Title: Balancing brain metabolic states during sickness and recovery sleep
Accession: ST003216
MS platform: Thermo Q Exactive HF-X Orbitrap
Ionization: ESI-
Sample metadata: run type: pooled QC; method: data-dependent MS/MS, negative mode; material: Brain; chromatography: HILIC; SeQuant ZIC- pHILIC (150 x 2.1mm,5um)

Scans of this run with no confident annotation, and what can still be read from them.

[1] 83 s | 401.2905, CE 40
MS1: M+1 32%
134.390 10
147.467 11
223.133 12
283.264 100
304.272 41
Likely formula C22H42O6 ([M-H]-, ion C22H41O6-). Confidence 0.79.
Structure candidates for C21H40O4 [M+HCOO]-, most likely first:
  FAHFA 18:0/3:0, CCCCCCCCCCCCCCCCCC(=O)OC(C)C(=O)O (14%)
  other (86%)
Peak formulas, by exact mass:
  283.264 C18H35O2-

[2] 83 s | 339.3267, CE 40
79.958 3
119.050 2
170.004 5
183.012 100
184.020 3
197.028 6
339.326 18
Ion formula probably C22H43O2-. The spectrum may be mixed.

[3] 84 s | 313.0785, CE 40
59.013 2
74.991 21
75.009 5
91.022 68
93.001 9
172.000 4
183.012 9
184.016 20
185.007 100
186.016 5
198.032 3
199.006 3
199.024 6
Tentative formulas, best first: C14H18ClN2O2S-, score 0.11. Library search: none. The spectrum may be mixed.

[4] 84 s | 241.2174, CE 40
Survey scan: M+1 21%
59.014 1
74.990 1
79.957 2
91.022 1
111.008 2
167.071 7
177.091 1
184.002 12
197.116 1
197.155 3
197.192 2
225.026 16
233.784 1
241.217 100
Ion formula probably C15H29O2-.

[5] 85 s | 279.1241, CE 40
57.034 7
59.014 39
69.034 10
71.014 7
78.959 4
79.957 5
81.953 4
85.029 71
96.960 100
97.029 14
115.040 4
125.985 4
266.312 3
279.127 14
No formula scored well. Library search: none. The spectrum may be mixed.

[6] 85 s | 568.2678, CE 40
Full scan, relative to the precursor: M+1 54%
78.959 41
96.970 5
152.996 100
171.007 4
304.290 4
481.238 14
Tentatively the lipid LPS 22:6 (C28H44NO9P, [M-H]-). Confidence 0.55.
Peak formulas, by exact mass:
  78.959 O3P-
  96.970 H2O4P-
  152.996 C3H6O5P-
  171.007 C3H8O6P-

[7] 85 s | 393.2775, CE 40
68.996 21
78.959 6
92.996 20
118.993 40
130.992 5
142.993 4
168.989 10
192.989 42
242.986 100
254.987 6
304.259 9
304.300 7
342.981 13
Composition C21H42ClO4-; not identified further. This ion alone may not settle the call. The spectrum may be mixed.

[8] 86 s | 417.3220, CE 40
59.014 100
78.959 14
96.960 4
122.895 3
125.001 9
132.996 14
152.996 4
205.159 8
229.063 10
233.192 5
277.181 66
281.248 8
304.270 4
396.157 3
Tentatively the lipid MG 18:0 (C21H42O4, [M+CH3COO]-). This ion alone may not settle the call. Confidence 0.57.
Peak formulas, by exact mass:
  59.014 C2H3O2-
  205.159 C14H21O-
  281.248 C18H33O2-

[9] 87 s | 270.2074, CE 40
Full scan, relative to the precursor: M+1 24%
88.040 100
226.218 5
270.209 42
[M-H]- of C15H29NO3; probably N-Dodecanoyl-N-methylglycine, CCCCCCCCCCCC(=O)N(C)CC(=O)O or a near isomer. Confidence 0.80.
Structure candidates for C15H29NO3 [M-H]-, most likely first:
  N-Dodecanoyl-N-methylglycine, CCCCCCCCCCCC(=O)N(C)CC(=O)O (80%)
  2-(dodecanoylamino)propanoic acid, CCCCCCCCCCCC(=O)NC(C)C(=O)O (6%)
  other (14%)
Peak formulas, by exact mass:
  88.040 C3H6NO2-
  226.218 C14H28NO- loss of CO2
  270.209 C15H28NO3- (precursor)

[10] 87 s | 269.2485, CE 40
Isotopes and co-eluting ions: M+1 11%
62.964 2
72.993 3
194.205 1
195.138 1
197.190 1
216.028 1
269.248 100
Composition C17H33O2-; not identified further. May be an in-source fragment.

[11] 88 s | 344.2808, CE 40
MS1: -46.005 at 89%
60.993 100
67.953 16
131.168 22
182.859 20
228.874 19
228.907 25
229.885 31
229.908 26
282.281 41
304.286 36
Composition C19H38NO4-; not identified further.

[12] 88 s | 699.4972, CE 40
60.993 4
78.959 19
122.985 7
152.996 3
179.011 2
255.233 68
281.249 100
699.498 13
Likely formula C39H73O8P ([M-H]-, ion C39H72O8P-). Confidence 0.91.
Peak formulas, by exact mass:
  78.959 O3P-
  122.985 C2H4O4P-
  255.233 C16H31O2-
  281.249 C18H33O2-
  699.498 C39H72O8P- (precursor)

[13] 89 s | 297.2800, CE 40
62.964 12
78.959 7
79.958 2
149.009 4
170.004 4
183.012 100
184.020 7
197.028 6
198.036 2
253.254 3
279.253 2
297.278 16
Ion formula probably C19H37O2-. This ion alone may not settle the call. The spectrum may be mixed.

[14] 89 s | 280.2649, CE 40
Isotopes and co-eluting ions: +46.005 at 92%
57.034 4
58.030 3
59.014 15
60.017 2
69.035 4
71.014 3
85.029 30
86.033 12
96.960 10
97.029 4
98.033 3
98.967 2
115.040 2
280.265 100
Ion formula probably C18H34NO-. This ion alone may not settle the call.

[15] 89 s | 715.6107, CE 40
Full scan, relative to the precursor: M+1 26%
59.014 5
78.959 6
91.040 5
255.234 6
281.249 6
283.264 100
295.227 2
Tentative formulas, best first: C42H83O8-, score 0.31; C41H84N2O5P-, score 0.13. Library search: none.

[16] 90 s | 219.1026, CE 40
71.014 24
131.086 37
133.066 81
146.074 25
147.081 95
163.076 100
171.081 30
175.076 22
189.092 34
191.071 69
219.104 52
Likely formula C13H16O3 ([M-H]-, ion C13H15O3-). Confidence 0.81. The spectrum may be mixed.
Peak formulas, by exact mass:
  71.014 C3H3O2-
  131.086 C10H11- loss of C3H4O3
  133.066 C9H9O- loss of C4H6O2
  146.074 C10H10O-•
  147.081 C10H11O- loss of C3H4O2
  163.076 C10H11O2- loss of C3H4O
  171.081 C12H11O- loss of CH4O2
  175.076 C11H11O2- loss of C2H4O
  189.092 C12H13O2- loss of CH2O
  191.071 C11H11O3- loss of C2H4
  219.104 C13H15O3- (precursor)

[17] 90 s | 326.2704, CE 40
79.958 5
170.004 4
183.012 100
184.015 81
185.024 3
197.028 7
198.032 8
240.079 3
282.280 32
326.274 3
Ion formula probably C19H36NO3-. This ion alone may not settle the call. The spectrum may be mixed.

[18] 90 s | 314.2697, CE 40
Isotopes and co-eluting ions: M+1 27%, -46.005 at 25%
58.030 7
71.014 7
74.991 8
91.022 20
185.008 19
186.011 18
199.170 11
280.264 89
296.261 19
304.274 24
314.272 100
Ion formula probably C18H36NO3-.

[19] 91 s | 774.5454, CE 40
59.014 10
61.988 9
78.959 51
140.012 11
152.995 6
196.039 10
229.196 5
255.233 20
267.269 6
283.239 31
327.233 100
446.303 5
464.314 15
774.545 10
Tentatively the lipid PE O-40:7 (C45H78NO7P, [M-H]-). Confidence 0.57.
Peak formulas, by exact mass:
  59.014 C2H3O2-
  78.959 O3P-
  140.012 C2H7NO4P-
  152.995 C3H6O5P-
  196.039 C5H11NO5P-
  229.196 C17H25-
  255.233 C16H31O2-
  267.269 C18H35O-
  327.233 C22H31O2-
  446.303 C23H45NO5P-
  464.314 C23H47NO6P-
  774.545 C45H77NO7P- (precursor)

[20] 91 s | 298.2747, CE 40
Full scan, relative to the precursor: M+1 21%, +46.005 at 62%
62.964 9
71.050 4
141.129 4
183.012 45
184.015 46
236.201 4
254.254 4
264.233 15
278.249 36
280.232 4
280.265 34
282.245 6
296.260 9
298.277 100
Losses from the precursor: H2O to 280.265. No formula scored well. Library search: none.

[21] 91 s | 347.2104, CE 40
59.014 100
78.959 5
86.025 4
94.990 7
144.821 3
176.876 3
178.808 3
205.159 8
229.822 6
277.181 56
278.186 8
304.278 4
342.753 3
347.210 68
Tentative formulas, best first: C17H32ClN2O3-, score 0.09. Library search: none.

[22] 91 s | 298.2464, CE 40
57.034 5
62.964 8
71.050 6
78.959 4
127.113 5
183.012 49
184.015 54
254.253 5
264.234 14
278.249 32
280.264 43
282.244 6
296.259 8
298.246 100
Composition C18H33O3-; not identified further. The selected precursor is its M+1 isotope peak. The spectrum may be mixed.

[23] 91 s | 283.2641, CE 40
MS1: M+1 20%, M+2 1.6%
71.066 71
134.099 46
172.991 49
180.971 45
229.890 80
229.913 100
Ion formula probably C18H35O2-. Much of the strong signal is not assigned to this ion.

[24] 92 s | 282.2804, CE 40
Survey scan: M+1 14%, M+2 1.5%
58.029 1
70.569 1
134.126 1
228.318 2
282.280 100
Composition C18H36NO-; not identified further. This scan alone may not settle the call.

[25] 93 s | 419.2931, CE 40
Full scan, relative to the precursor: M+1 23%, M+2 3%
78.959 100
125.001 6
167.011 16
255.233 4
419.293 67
Tentative formulas, best first: C22H44O5P-, score 0.74. If right, neutral C22H45O5P, [M-H]-. Under C22H44O5P-: peaks explained: 167.011 C4H8O5P-, 125.001 C2H6O4P-, 78.959 O3P-. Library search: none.

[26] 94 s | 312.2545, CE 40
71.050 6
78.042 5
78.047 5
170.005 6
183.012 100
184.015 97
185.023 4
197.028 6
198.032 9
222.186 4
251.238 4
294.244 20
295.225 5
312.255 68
Ion formula probably C18H34NO3-. The spectrum may be mixed.

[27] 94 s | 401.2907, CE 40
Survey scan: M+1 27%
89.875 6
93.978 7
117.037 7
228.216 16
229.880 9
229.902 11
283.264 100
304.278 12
Ion formula probably C22H41O6-. Confidence 0.89.
Structure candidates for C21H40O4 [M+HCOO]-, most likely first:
  FAHFA 18:0/3:0, CCCCCCCCCCCCCCCCCC(=O)OC(C)C(=O)O (11%)
  other (89%)
Peak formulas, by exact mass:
  283.264 C18H35O2-

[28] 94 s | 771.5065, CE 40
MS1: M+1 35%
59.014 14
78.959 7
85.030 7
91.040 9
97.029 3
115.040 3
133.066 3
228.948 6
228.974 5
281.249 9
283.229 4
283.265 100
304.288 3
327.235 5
No formula scored well. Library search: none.

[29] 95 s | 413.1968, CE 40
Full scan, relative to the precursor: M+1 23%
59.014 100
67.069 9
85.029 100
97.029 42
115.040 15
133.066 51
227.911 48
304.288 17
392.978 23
Ion formula probably C24H29O6-. This scan alone may not settle the call. Confidence 0.90.
Structure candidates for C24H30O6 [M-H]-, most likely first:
  Dimethyldibenzylidene sorbitol, Cc1ccc(C2OC3COC(c4ccc(C)c(C)c4)OC3C(C(O)CO)O2)cc1C (31%)
  other (69%)
Peak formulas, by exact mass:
  59.014 C2H3O2-
  85.029 C4H5O2-
  97.029 C5H5O2-
  115.040 C5H7O3-
  133.066 C9H9O-
